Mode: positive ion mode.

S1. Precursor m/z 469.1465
55.0545;1 "C4H7+"
67.0544;1 "C5H7+"
81.0700;1 "C6H9+"
83.0854;1 "C6H11+"
95.0855;1 "C7H11+"
97.1012;2 "C7H13+"
107.0854;1 "C8H11+"
125.0960;2 "C8H13O+"
129.0521;1 "C4H10NaO3+"
133.1015;1 "C10H13+"
151.1113;1 "C10H15O+"
153.0912;1 "C9H13O2+"
161.0962;1 "C11H13O+"
179.1061;1 "C11H15O2+"
189.1121;2 "C9H17O4+"
225.1109;1
227.1273;1 "C12H19O4+"
233.0783;3 "C11H14NaO4+"
277.0670;1
347.1081;1
381.0948;1 "C19H18NaO7+ (loss of C4H8O2)"
469.1464;100 "precursor"
Interpretation: Ion C23H26NaO9+, likely [M+Na]+ of C23H26O9; structure open. Elutes at 306 s.

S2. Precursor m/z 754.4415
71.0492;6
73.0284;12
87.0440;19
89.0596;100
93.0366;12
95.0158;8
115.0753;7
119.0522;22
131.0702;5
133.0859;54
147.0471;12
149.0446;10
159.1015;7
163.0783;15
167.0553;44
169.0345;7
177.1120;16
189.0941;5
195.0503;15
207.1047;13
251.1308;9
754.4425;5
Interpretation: Fragments with one fitting formula: 159.1015 C8H15O3+, 149.0446 C5H9O5+, 133.0859 C6H13O3+, 131.0702 C6H11O3+, 115.0753 C6H11O2+, 89.0596 C4H9O2+, 87.0440 C4H7O2+, 73.0284 C3H5O2+, 71.0492 C4H7O+. Elutes at 306 s.

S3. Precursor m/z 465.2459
89.0598;3 "C4H9O2+"
97.1012;2 "C7H13+"
121.1013;2 "C9H13+"
123.0416;2 "C5H8NaO2+"
125.0960;3 "C8H13O+"
139.1117;2 "C9H15O+"
149.0233;6 "C8H5O3+"
149.0596;15 "C9H9O2+"
150.0632;3
189.1118;3 "C9H17O4+"
193.0859;3 "C11H13O3+"
203.1276;2 "C10H19O4+"
227.1276;5 "C12H19O4+"
241.1432;4 "C13H21O4+"
245.1374;3 "C12H21O5+"
249.1091;5 "C12H18NaO4+"
337.0230;5
393.0857;11
429.2480;6 "C22H37O8+ (loss of CHNa)"
430.2499;2
449.1496;3
465.2433;100 "precursor"
Interpretation: Ion C23H38NaO8+, likely [M+Na]+ of C23H38O8; structure open. Another ion of the same compound would help confirm this. Elutes at 306 s.

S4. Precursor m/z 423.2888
95.0855;1
183.1740;2
240.2320;100 "C15H30NO+ (loss of C5H13NO4S)"
241.2354;11
381.2420;4
382.2460;2
423.2881;11 "precursor"
Interpretation: [M+H]+ of C20H42N2O5S; probably CCCCCCCCCCCC(=O)NCCC[N+](C)(C)CC(O)CS(=O)(=O)[O-] or a near isomer. Elutes at 307 s.
Chance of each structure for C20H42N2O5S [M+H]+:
CCCCCCCCCCCC(=O)NCCC[N+](C)(C)CC(O)CS(=O)(=O)[O-], p=0.77
something else, p=0.23

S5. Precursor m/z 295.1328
57.0702;4 "C4H9+"
67.0543;3
81.0698;4 "C6H9+"
93.0700;5 "C7H9+"
95.0855;5 "C7H11+"
99.0439;3
99.0804;5 "C6H11O+ (loss of C13H8O2)"
107.0853;6 "C8H11+ (loss of C11H8O3)"
109.1011;4 "C8H13+ (loss of C11H6O3)"
121.1012;4
125.0960;4 "C8H13O+ (loss of C11H6O2)"
127.1118;5
133.1012;4
135.1167;3
165.0787;11
171.1379;17
209.1168;9
211.0752;100 "C14H11O2+ (loss of C5H8O)"
212.0787;8
237.0897;4
277.1782;3
277.2106;7
Interpretation: Tentative composition C19H19O3+. Elutes at 307 s.

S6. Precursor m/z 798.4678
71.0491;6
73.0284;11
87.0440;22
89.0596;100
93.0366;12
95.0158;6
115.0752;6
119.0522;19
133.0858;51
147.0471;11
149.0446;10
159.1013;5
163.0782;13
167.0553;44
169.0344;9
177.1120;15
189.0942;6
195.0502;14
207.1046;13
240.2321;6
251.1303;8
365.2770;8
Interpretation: Fragments with one fitting formula: 159.1013 C8H15O3+, 149.0446 C5H9O5+, 133.0858 C6H13O3+, 115.0752 C6H11O2+, 89.0596 C4H9O2+, 87.0440 C4H7O2+, 73.0284 C3H5O2+, 71.0491 C4H7O+. Elutes at 307 s.

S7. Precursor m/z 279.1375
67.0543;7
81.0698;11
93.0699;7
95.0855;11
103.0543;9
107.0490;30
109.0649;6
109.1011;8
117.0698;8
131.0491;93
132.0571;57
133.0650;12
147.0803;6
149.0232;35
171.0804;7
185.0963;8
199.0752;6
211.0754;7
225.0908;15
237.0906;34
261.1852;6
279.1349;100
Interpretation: Neutral losses: C3H6 to 237.0906. Fragments with one fitting formula: 117.0698 C9H9+, 109.1011 C8H13+, 109.0649 C7H9O+, 107.0490 C7H7O+, 103.0543 C8H7+, 95.0855 C7H11+, 93.0699 C7H9+, 81.0698 C6H9+, 67.0543 C5H7+. Elutes at 307 s.

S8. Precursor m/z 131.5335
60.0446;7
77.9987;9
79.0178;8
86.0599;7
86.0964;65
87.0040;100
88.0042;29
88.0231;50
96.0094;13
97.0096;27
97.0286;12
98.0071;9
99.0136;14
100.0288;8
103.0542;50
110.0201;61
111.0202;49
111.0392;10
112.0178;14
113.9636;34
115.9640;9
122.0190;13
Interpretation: Unknown. Elutes at 308 s.

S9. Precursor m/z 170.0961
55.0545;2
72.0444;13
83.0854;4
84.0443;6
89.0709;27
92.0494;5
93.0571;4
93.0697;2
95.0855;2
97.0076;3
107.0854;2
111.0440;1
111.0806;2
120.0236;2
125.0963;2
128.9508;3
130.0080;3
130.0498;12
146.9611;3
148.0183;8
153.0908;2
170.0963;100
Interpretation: Ion formula C12H12N+; adduct and structure open. Elutes at 308 s.

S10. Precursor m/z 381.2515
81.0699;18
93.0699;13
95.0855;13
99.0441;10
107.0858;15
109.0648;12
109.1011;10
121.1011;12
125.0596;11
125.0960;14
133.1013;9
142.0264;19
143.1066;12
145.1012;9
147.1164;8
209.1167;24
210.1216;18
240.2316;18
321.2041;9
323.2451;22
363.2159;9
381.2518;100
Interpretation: Neutral losses: C2H8NO4P to 240.2316. Fragments with one fitting formula: 147.1164 C11H15+, 145.1012 C11H13+, 143.1066 C8H15O2+, 133.1013 C10H13+, 125.0960 C8H13O+, 125.0596 C7H9O2+, 121.1011 C9H13+, 109.1011 C8H13+, 109.0648 C7H9O+, 107.0858 C8H11+, 99.0441 C5H7O2+, 95.0855 C7H11+, 93.0699 C7H9+, 81.0699 C6H9+. Elutes at 310 s.

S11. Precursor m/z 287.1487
67.0543;5 "C5H7+"
69.0336;6 "C4H5O+"
71.0856;2
81.0699;11 "C6H9+"
83.0490;2
93.0699;2
95.0852;3
99.0441;3
101.0598;8 "C5H9O2+ (loss of C9H14O4)"
111.0440;10 "C6H7O2+ (loss of C8H16O4)"
113.0596;100 "C6H9O2+ (loss of C8H14O4)"
114.0631;3
123.1168;6 "C9H15+ (loss of C5H8O6)"
128.1069;5
129.0546;11 "C6H9O3+ (loss of C8H14O3)"
141.0546;3
147.0652;5 "C6H11O4+ (loss of C8H12O2)"
188.1280;6
217.0862;3
240.2322;4
241.2355;22
242.2381;3
Interpretation: Tentatively C=C(C)C(=O)OCCOCCOCCOC(=O)C(=C)C (C14H22O6, [M+H]+). This scan alone may not settle the call. Elutes at 310 s.
Chance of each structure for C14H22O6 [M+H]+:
C=C(C)C(=O)OCCOCCOCCOC(=O)C(=C)C, p=0.62
something else, p=0.38

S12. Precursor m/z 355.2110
67.0544;2
81.0699;4 "C6H9+"
83.0856;3
89.0596;2
93.0700;4 "C7H9+"
95.0854;3
97.1012;5 "C7H13+"
99.0441;2
105.0697;2
107.0855;57 "C8H11+"
108.0889;3
109.1011;2
121.1011;9 "C9H13+"
125.0959;9 "C8H13O+"
149.0959;10 "C10H13O+"
167.1066;100 "C10H15O2+ (loss of C9H16O4)"
168.1100;5
189.1121;15 "C9H17O4+ (loss of C10H14O2)"
308.8987;2
312.2532;4
315.1498;2
355.2135;5 "precursor"
Interpretation: Ion C19H31O6+, likely [M+H]+ of C19H30O6; structure open. Elutes at 310 s.

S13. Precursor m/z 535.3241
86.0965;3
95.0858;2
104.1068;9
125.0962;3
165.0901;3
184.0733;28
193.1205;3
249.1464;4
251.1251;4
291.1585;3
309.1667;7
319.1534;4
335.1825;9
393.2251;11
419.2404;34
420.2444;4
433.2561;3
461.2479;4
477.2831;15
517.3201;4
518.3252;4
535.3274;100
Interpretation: Fragments with one fitting formula: 125.0962 C8H13O+, 104.1068 C5H14NO+, 95.0858 C7H11+, 86.0965 C5H12N+. Elutes at 311 s.

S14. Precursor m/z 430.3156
81.0700;15 "C6H9+"
86.0600;46
93.0699;17 "C7H9+"
99.0440;22 "C5H7O2+"
99.0803;15 "C6H11O+"
107.0853;21 "C8H11+"
109.1013;19 "C8H13+"
123.1166;14 "C9H15+"
125.0960;100 "C8H13O+"
127.1117;21 "C8H15O+"
133.1011;16 "C10H13+"
155.1066;18 "C9H15O2+"
165.1273;21 "C11H17O+"
189.1119;22 "C9H17O4+"
221.1538;22 "C14H21O2+"
227.1273;22 "C12H19O4+"
245.1383;17 "C12H21O5+ (loss of C11H23NO)"
359.2578;28 "C23H35O3+ (loss of H9NO3)"
377.2685;62 "C23H37O4+ (loss of 2 H2O + NH3)"
395.2797;66 "C23H39O5+ (loss of H2O + NH3)"
396.2836;14
413.2567;17
Interpretation: Tentative composition C23H44NO6+. Elutes at 311 s.

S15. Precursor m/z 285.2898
86.0963;2
95.0855;1
183.1741;2
240.2319;100 "C15H30NO+ (loss of C2H7N)"
241.2353;11
285.2896;74 "precursor"
Interpretation: [M+H]+ of C17H36N2O; probably N-[3-(Dimethylamino)propyl]dodecanamide, CCCCCCCCCCCC(=O)NCCCN(C)C or a near isomer. Elutes at 312 s.
Chance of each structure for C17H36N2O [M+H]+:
N-[3-(Dimethylamino)propyl]dodecanamide, CCCCCCCCCCCC(=O)NCCCN(C)C, p=0.90
something else, p=0.10

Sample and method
Source given for the study: built environment
Instrument: Q Exactive
Preparation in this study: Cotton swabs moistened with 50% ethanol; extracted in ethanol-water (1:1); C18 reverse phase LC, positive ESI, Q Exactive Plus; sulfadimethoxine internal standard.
This injection: setting: research building; extract: 50% ethanol; surface location: freezer_room_doorhandle; material: metal surface swab; method: C18 positive ESI Q Exactive Plus
Study: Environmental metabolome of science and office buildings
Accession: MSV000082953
